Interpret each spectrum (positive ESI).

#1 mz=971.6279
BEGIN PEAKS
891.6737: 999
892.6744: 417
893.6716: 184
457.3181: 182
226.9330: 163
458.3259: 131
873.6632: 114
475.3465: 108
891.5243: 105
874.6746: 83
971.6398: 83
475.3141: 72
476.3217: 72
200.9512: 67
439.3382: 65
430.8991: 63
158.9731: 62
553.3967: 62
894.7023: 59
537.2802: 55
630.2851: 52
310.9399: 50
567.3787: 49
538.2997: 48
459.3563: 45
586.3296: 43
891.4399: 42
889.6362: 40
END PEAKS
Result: Tentative composition C51H92N2O13P+. Another ion of the same compound would help confirm this. Retention 9.0 min.
Fragment ions: m/z 971.6398 precursor; m/z 891.6737 C51H91N2O10+ loss of HPO3; m/z 873.6632 C51H89N2O9+ loss of H3PO4; m/z 476.3217 C24H46NO8+; m/z 226.9330 C2N2O9P+

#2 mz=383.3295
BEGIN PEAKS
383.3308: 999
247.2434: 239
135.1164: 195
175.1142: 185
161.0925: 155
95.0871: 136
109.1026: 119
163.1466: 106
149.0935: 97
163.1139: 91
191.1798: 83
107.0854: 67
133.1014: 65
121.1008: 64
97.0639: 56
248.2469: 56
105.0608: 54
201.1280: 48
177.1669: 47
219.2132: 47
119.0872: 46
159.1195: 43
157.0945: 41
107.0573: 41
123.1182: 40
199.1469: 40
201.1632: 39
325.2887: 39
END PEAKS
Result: Tentative composition C27H43O+. A better scan would help confirm this. Retention 9.1 min.

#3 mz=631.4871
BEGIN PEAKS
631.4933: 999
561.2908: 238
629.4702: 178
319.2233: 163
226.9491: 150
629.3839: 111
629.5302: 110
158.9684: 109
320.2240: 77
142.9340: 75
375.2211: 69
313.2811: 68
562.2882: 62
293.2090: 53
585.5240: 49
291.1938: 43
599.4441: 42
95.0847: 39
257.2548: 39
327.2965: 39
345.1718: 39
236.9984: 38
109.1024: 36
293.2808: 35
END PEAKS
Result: Composition C37H68NaO6+; not identified further. A better scan would help confirm this. Retention 9.2 min.

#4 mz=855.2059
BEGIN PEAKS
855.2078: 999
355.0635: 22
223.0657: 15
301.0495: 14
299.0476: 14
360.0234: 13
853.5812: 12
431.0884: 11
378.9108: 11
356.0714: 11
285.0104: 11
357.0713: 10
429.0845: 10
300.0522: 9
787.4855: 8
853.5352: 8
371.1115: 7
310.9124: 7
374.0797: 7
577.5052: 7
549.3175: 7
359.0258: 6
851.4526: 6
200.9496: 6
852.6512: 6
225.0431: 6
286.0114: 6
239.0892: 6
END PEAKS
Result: Tentative composition C42H40NaO18+. Retention 9.3 min.
Fragment ions: m/z 855.2078 precursor; m/z 359.0258 C13H11O12+; m/z 310.9124 C4NaO15+; m/z 285.0104 C7H9O12+; m/z 200.9496 C2HO11+

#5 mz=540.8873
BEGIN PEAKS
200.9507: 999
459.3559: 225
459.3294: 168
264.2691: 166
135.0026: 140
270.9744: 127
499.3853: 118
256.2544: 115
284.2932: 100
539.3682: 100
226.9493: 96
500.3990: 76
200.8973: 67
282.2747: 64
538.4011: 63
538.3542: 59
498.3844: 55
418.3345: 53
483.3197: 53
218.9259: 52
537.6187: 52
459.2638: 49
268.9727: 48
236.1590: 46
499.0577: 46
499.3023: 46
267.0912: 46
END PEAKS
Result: Likely inorganic or metal-containing ion. A better scan would help confirm this. Retention 9.4 min.

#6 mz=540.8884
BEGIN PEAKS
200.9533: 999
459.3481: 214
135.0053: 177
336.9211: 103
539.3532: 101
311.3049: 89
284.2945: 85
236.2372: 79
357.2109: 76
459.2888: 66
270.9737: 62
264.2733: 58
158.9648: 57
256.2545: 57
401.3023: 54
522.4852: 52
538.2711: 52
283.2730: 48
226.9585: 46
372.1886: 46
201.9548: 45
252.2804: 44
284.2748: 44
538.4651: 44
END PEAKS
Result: Likely inorganic or metal-containing ion. A better scan would help confirm this. Retention 9.5 min.

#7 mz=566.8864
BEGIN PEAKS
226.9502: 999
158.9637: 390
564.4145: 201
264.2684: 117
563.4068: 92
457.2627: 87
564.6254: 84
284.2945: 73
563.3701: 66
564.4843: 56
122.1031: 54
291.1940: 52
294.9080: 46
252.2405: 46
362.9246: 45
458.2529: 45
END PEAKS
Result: Likely inorganic or metal-containing ion. A better scan would help confirm this. Retention 9.5 min.

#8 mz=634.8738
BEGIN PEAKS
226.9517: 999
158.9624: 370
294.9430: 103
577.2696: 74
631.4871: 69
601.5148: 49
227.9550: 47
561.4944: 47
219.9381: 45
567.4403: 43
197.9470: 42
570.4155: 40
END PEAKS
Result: Likely inorganic or metal-containing ion. Retention 9.5 min.

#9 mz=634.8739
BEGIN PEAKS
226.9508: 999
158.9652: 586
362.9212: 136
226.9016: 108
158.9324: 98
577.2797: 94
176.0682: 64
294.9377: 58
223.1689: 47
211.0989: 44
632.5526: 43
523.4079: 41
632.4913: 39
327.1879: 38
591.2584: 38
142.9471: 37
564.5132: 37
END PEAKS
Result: Likely inorganic or metal-containing ion. Retention 9.6 min.

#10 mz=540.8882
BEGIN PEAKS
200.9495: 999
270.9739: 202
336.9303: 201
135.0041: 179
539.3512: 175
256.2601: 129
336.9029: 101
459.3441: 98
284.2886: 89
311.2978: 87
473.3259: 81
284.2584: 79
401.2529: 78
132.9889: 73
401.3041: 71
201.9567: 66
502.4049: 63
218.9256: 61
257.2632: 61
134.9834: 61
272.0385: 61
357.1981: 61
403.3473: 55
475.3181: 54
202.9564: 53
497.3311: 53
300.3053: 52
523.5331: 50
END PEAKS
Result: Likely inorganic or metal-containing ion. A better scan would help confirm this. Retention 9.6 min.

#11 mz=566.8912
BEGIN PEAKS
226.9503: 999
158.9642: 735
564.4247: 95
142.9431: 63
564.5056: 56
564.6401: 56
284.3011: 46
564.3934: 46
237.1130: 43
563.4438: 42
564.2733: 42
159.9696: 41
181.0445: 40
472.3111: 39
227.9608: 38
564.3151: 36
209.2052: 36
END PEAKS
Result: Likely salt cluster ion: C8O8F12Na5+. Retention 9.6 min.

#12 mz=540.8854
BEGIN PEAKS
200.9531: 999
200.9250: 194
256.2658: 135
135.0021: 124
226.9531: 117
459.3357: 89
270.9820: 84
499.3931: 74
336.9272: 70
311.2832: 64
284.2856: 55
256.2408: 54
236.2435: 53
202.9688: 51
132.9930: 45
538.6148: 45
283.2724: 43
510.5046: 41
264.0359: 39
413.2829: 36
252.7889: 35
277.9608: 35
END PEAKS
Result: Likely inorganic or metal-containing ion. Retention 9.6 min.

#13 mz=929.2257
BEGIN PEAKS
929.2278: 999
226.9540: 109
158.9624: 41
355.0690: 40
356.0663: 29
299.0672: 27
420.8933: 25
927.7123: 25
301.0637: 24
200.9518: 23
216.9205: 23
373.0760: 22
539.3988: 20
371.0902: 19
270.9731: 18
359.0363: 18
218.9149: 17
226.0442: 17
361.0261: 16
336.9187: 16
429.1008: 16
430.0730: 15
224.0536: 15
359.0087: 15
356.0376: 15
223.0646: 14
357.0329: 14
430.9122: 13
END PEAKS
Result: Likely siloxane background ion. A better scan would help confirm this. Retention 9.7 min.

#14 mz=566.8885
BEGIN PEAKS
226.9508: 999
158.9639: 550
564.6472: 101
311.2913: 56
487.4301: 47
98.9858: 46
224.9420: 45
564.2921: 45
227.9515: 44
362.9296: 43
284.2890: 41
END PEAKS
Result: Likely inorganic or metal-containing ion. Retention 9.8 min.

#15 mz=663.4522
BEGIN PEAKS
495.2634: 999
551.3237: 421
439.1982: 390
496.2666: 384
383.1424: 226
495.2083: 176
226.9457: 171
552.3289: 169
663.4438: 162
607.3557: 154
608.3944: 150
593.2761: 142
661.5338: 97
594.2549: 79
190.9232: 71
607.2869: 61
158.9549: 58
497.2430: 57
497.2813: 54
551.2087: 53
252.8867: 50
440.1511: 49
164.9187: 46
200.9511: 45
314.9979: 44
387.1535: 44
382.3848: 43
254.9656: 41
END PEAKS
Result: Ion C42H64O4P+, likely [M+H]+ of C42H63O4P; structure open. A better scan would help confirm this. Retention 9.8 min.
Fragment ions: m/z 551.3237 C34H48O4P+; m/z 497.2813 C30H42O4P+; m/z 495.2634 C30H40O4P+; m/z 383.1424 C22H24O4P+
Ranked candidates for C42H63O4P [M+H]+: Tris(2,4-di-tert-butylphenyl)phosphate, CC(C)(C)c1ccc(OP(=O)(Oc2ccc(C(C)(C)C)cc2C(C)(C)C)Oc2ccc(C(C)(C)C)cc2C(C)(C)C)c(C(C)(C)C)c1: 42%; tris(2,6-ditert-butylphenyl) phosphate, CC(C)(C)c1cccc(C(C)(C)C)c1OP(=O)(Oc1c(C(C)(C)C)cccc1C(C)(C)C)Oc1c(C(C)(C)C)cccc1C(C)(C)C: 7%; tris(2,3-ditert-butylphenyl) phosphate, CC(C)(C)c1cccc(OP(=O)(Oc2cccc(C(C)(C)C)c2C(C)(C)C)Oc2cccc(C(C)(C)C)c2C(C)(C)C)c1C(C)(C)C: 5%; tris(2,5-ditert-butylphenyl) phosphate, CC(C)(C)c1ccc(C(C)(C)C)c(OP(=O)(Oc2cc(C(C)(C)C)ccc2C(C)(C)C)Oc2cc(C(C)(C)C)ccc2C(C)(C)C)c1: 4%; none of these: 42%

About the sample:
Source given for the study: animalia
Instrument: maXis
Preparation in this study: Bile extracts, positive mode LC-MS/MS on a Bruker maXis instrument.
Method: positive mode LC-MS/MS, maXis
Material: bile
Project: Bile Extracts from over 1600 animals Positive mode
Tags: Bile Acids, Animals, Bile Salts
